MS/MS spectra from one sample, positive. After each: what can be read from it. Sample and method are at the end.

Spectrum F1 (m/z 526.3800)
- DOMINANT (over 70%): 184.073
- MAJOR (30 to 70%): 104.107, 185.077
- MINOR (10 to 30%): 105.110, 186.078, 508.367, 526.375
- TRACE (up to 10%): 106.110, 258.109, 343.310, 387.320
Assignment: Best ion formula, uncertain: C26H55NO7P+. What was isolated is the M+2 isotope of that ion. RT = 24.8 min

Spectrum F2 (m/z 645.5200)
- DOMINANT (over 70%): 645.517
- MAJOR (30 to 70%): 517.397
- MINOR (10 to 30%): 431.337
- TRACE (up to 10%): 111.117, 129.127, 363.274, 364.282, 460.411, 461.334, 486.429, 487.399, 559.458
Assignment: Likely inorganic or metal-containing ion. This scan alone may not settle the call. RT = 24.9 min

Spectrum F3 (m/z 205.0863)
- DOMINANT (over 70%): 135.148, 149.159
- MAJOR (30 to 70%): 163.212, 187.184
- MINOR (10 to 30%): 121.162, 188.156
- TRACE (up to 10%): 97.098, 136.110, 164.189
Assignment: Ion formula C12H13O3+; adduct and structure open. This scan alone may not settle the call. Much of the strong signal is not assigned to this ion. RT = 25.0 min

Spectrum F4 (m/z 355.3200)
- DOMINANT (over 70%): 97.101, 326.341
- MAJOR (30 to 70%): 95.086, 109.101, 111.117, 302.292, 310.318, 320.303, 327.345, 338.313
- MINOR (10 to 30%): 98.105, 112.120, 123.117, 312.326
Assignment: Best ion formula, uncertain: C22H43O3+. Another ion of the same compound would help confirm this. RT = 25.0 min

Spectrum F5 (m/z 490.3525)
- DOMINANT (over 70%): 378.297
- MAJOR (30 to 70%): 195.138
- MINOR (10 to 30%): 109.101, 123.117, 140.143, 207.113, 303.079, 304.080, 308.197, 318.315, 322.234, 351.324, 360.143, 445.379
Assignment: Best ion formula, uncertain: C29H48NO5+. RT = 25.0 min.
Peak formulas, by exact mass: 378.297: C23H40NO3+; 351.324: C23H43O2+; 318.315: C22H40N+; 308.197: C18H28O4+•; 195.138: C12H19O2+; 140.143: C9H18N+; 123.117: C9H15+; 109.101: C8H13+

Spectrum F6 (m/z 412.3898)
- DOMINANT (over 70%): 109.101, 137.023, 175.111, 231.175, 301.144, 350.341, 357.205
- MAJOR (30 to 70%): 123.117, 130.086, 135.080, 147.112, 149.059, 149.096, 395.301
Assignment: Small ions: 147.112 C6H15N2O2+, 123.117 C9H15+, 109.101 C8H13+. No confident formula. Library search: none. RT = 25.1 min

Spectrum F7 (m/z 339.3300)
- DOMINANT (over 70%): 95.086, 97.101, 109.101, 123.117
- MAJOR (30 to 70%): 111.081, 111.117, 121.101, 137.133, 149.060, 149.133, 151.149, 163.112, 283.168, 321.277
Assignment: Small ions: 137.133 C10H17+, 123.117 C9H15+, 121.101 C9H13+, 111.117 C8H15+, 109.101 C8H13+, 97.101 C7H13+, 95.086 C7H11+. No confident formula. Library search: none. RT = 25.4 min

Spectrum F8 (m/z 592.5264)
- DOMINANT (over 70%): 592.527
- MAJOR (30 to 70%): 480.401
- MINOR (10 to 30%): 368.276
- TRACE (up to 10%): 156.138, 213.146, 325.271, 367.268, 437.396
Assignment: Likely inorganic or metal-containing ion. This scan alone may not settle the call. RT = 25.5 min

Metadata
Organism: Homo sapiens
Acquired on: LTQ Orbitrap Velos
Sample: method: lipidomics LC-MS/MS positive mode, HSS T3 column, LTQ Orbitrap Velos; treatment: icMERS-CoV infection; material: primary human airway epithelial cells; time: 0 h
Study: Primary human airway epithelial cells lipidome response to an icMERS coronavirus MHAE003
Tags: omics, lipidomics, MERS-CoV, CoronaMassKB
